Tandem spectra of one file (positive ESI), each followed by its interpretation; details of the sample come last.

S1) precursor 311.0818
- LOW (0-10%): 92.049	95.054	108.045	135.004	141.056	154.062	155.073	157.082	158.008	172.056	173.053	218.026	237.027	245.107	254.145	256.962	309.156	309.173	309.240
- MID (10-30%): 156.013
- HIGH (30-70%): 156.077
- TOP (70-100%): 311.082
Likely Sulfadimethoxine, COc1cc(NS(=O)(=O)c2ccc(N)cc2)nc(OC)n1 or a close isomer (C12H14N4O4S, [M+H]+). A better scan would help confirm this. (p = 0.78). RT = 4.7 min.
Ranked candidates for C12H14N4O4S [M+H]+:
45% Sulfadimethoxine, COc1cc(NS(=O)(=O)c2ccc(N)cc2)nc(OC)n1
15% Sulfadoxine, COc1ncnc(NS(=O)(=O)c2ccc(N)cc2)c1OC
12% sulphamoprine, COc1cc(OC)nc(NS(=O)(=O)c2ccc(N)cc2)n1
28% none of these
Peaks:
92.049 C6H6N+
108.045 C6H6NO+
141.056 C7H9O3+
154.062 C6H8N3O2+
156.077 C6H10N3O2+
311.082 C12H15N4O4S+ (precursor)

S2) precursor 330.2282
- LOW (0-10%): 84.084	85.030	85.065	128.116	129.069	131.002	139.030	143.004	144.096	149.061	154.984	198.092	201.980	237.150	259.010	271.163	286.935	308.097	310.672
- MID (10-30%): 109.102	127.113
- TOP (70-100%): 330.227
Ion C17H32NO5+, likely [M+H]+ of C17H31NO5; structure open. RT = 4.7 min

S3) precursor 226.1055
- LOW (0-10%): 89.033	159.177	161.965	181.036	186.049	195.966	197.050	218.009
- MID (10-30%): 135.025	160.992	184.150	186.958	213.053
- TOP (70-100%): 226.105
Ion formula probably C9H17NNaO4+. This ion alone may not settle the call. RT = 3.8 min

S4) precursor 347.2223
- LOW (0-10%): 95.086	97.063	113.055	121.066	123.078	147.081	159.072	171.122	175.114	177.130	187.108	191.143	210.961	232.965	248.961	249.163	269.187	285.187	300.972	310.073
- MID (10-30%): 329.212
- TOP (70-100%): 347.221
Losses from the precursor: H2O to 329.212. Fragments with one fitting formula: 121.066 C8H9O+, 95.086 C7H11+. Formula: undetermined. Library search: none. RT = 5.7 min

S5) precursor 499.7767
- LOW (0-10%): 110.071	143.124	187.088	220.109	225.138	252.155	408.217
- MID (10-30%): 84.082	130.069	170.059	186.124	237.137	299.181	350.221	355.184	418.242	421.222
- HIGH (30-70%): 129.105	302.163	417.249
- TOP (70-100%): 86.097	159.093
Fragments with one fitting formula: 110.071 C5H8N3+, 86.097 C5H12N+. Often a marker: 86.097 (leucine or isoleucine immonium); isomers are possible. Formula: undetermined. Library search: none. RT = 4.5 min

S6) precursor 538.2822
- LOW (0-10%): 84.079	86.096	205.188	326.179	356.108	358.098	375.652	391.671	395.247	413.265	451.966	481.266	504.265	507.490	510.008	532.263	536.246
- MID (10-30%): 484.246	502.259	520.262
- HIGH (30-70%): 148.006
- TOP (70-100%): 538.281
The ion is C26H45NNaO7S+. RT = 5.1 min

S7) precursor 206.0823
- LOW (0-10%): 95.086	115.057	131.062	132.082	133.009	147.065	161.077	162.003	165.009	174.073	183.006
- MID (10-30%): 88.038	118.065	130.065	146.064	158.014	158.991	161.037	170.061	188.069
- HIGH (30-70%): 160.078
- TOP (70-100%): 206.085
Losses from the precursor: 2 H2O to 170.061, CH2O2 to 160.078, C2H2O3 to 132.082. Fragments with one fitting formula: 132.082 C9H10N+, 130.065 C9H8N+, 118.065 C8H8N+, 95.086 C7H11+. Often a marker: 130.065 (indole methylene); isomers are possible. Formula: undetermined. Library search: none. RT = 3.9 min

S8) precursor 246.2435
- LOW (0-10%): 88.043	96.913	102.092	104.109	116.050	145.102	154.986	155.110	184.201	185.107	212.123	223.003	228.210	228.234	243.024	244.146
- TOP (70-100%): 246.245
Ion formula probably C14H32NO2+. RT = 5.6 min

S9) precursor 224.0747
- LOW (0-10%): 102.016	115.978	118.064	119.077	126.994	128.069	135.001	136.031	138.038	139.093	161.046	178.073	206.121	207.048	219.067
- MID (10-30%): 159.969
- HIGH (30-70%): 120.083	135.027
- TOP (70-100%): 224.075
Ion formula probably C11H14NO2S+. A better scan would help confirm this. RT = 3.6 min

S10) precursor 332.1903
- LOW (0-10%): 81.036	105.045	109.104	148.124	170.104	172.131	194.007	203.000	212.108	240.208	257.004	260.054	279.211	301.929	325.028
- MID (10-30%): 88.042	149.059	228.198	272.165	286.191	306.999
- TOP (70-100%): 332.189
Fragments with one fitting formula: 105.045 C6H5N2+. Formula: undetermined. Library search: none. RT = 6.0 min

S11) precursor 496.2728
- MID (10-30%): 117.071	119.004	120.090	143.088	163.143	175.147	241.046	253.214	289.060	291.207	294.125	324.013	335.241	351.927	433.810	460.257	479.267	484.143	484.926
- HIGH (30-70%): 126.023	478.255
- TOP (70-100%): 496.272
The ion is C26H42NO6S+. A better scan would help confirm this. RT = 5.2 min

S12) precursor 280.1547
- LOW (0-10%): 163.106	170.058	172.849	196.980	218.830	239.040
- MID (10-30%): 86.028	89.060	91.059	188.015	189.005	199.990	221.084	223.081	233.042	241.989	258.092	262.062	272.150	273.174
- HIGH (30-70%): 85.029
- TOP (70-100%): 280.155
The ion is C15H22NO4+. RT = 3.5 min

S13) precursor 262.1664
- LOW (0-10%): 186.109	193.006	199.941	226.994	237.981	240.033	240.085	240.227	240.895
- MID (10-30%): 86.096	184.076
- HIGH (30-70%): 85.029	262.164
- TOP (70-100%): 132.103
Fragments with one fitting formula: 132.103 C6H14NO2+, 86.096 C5H12N+, 85.029 C4H5O2+. Candidate ion formulas, none certain: C12H24NO5+, score 0.22. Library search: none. RT = 0.4 min

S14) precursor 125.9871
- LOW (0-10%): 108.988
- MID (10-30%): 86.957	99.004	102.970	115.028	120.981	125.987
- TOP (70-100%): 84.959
Likely inorganic or metal-containing ion. A better scan would help confirm this. (p = 0.68). RT = 1.9 min

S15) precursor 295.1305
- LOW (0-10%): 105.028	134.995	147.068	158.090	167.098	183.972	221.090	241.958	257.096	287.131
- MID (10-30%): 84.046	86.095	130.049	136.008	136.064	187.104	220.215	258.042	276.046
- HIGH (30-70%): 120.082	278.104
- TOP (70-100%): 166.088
Losses from the precursor: NH3 to 278.104, C5H7NO3 to 166.088. Formula: undetermined. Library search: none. RT = 3.0 min

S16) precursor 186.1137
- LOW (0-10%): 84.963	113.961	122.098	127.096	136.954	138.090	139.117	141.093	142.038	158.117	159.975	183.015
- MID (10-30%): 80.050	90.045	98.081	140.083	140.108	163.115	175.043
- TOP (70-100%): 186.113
The ion is C9H16NO3+. A better scan would help confirm this. RT = 3.9 min

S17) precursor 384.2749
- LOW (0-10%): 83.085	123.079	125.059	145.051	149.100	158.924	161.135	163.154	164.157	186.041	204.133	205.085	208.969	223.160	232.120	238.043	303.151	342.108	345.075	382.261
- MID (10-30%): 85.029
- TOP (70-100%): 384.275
Ion formula probably C21H38NO5+. RT = 6.2 min

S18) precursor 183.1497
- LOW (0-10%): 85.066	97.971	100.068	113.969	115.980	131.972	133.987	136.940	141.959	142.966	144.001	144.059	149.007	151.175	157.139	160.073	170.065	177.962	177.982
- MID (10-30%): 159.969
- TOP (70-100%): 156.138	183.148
Ion C10H19N2O+, likely [M+H]+ of C10H18N2O; structure open. A better scan would help confirm this. (p = 0.86). RT = 4.5 min.
Peaks:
85.066 C5H9O+ loss of C5H10N2
156.138 C9H18NO+ loss of HCN
183.148 C10H19N2O+ (precursor)

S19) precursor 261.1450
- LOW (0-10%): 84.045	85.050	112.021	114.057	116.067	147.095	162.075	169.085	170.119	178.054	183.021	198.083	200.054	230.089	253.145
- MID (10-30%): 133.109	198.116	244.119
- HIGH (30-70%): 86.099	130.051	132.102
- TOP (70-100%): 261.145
[M+H]+ of C11H20N2O5; a weak lead is gamma-Glutamylleucine, CC(C)CC(NC(=O)CCC(N)C(=O)O)C(=O)O or something close to it. Likely class: Carboxylic acids and derivatives. (p = 0.59). RT = 2.8 min.
Ranked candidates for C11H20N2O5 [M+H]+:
37% gamma-Glutamylleucine, CC(C)CC(NC(=O)CCC(N)C(=O)O)C(=O)O
29% gamma-Glu-Ile, CCC(C)C(NC(=O)CCC(N)C(=O)O)C(=O)O
7% 2-[[(4S)-4-amino-4-carboxybutanoyl]amino]hexanoic acid, CCCCC(NC(=O)CCC(N)C(=O)O)C(=O)O
27% none of these
Peaks:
84.045 C4H6NO+
130.051 C5H8NO3+
132.102 C6H14NO2+
170.119 C9H16NO2+ loss of C2H5NO3
244.119 C11H18NO5+ loss of NH3
261.145 C11H21N2O5+ (precursor)

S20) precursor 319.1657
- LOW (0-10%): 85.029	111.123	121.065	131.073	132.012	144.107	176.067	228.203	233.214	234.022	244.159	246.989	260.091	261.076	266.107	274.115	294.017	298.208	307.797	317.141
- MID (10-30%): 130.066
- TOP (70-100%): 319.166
Ion C17H23N2O4+, likely [M+H]+ of C17H22N2O4; structure open. (p = 0.78). RT = 3.8 min.
Ranked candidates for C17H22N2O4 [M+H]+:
34% C[N+](C)(C)CC(CC(=O)[O-])OC(=O)Cc1c[nH]c2ccccc12
66% none of these
Peaks:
85.029 C4H5O2+
121.065 C8H9O+
130.066 C9H8N+
260.091 C14H14NO4+ loss of C3H9N
319.166 C17H23N2O4+ (precursor)

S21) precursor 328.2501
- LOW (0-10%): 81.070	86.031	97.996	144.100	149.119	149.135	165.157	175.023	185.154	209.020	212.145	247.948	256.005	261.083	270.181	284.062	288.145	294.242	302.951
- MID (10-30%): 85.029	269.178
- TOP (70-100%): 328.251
Fragments with one fitting formula: 149.119 C7H17O3+, 85.029 C4H5O2+, 81.070 C6H9+. Formula: undetermined. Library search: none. RT = 6.1 min

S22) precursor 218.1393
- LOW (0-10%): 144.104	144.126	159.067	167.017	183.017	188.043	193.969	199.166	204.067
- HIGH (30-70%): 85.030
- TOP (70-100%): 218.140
The ion is C10H20NO4+. RT = 0.6 min

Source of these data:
Species: Mus musculus
MS platform: Bruker impact HD (Q-TOF)
Preparation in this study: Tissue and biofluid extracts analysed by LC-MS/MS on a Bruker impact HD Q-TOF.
Treatment: saline (vehicle control)
Time: embryonic day 17.5
Material: placenta
Data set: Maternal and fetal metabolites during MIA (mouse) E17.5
